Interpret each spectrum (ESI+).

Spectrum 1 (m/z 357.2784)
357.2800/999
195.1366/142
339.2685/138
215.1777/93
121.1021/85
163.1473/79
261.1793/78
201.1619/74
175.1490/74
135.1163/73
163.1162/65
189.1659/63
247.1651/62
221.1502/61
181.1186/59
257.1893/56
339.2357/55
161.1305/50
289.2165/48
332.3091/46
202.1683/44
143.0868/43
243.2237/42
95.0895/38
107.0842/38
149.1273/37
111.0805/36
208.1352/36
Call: The ion is C24H37O2+. Elutes at 4.1 min.

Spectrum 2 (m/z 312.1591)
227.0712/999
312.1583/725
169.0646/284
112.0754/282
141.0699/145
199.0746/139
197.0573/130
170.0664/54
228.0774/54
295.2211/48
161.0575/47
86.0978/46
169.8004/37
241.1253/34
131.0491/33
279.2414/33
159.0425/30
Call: The ion is C19H22NO3+. A better scan would help confirm this. Elutes at 4.2 min.

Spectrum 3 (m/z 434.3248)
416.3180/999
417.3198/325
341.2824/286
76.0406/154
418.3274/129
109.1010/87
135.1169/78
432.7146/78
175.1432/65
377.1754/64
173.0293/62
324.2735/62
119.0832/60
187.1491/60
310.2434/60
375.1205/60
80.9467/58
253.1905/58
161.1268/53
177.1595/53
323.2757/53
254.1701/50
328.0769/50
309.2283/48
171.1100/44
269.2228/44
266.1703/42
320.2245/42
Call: The ion is C26H44NO4+. Elutes at 4.2 min.

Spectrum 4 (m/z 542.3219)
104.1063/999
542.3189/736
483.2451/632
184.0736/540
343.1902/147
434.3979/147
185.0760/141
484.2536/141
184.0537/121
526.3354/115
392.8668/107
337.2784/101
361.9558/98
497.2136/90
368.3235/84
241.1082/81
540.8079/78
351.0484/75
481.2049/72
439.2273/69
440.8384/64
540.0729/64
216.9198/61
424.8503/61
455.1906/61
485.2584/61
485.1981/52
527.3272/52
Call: Likely the lipid LPC 18:2 (C26H50NO7P, [M+Na]+). This ion alone may not settle the call. Confidence 0.83. Elutes at 4.3 min.
Peaks:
  542.3189: C26H50NNaO7P+ (precursor)
  483.2451: C23H41NaO7P+ loss of C3H9N
  343.1902: C17H30NO4P+•
  104.1063: C5H14NO+

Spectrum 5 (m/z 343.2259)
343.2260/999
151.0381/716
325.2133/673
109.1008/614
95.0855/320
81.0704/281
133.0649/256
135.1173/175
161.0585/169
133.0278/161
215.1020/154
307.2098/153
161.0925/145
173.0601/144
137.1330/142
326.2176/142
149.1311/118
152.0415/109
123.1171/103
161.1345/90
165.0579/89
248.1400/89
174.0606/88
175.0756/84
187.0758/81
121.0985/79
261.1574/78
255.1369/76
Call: Likely C=CCC=CCC=CCCCCCCCc1cccc(O)c1C(=O)O or a close isomer (C22H30O3, [M+H]+). Confidence 0.79. Elutes at 4.3 min.
Ranked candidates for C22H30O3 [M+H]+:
  C=CCC=CCC=CCCCCCCCc1cccc(O)c1C(=O)O, p=44%
  something else, p=56%
Peaks:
  343.2260: C22H31O3+ (precursor)
  255.1369: C17H19O2+ loss of C5H12O
  248.1400: C15H20O3+•
  187.0758: C12H11O2+ loss of C10H20O
  175.0756: C11H11O2+ loss of C11H20O
  173.0601: C11H9O2+ loss of C11H22O
  161.0585: C10H9O2+ loss of C12H22O
  151.0381: C8H7O3+ loss of C14H24
  137.1330: C10H17+
  135.1173: C10H15+
  133.0649: C9H9O+
  133.0278: C8H5O2+
  123.1171: C9H15+
  109.1008: C8H13+
  95.0855: C7H11+
  81.0704: C6H9+

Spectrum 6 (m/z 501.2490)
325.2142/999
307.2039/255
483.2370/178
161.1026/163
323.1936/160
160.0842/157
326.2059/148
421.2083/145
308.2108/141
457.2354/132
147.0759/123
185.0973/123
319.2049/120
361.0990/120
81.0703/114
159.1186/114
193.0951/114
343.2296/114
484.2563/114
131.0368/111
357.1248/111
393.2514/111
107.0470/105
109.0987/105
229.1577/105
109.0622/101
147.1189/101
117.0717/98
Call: Ion formula probably C28H37O8+. This ion alone may not settle the call. Elutes at 4.3 min.

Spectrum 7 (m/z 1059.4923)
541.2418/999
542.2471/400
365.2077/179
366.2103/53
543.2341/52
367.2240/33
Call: Ion formula probably C56H76NaO18+. Some main peaks are unassigned, so the spectrum may be mixed. Elutes at 4.3 min.

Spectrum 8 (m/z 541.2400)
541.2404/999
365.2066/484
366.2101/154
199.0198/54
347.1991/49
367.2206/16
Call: Ion formula probably C28H38NaO9+. This ion alone may not settle the call. Confidence 0.81. Elutes at 4.3 min.
Peaks:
  541.2404: C28H38NaO9+ (precursor)
  365.2066: C22H30NaO3+ loss of C6H8O6

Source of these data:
Source: Homo sapiens
Acquired on: maXis
Data set: DrugMetabolism
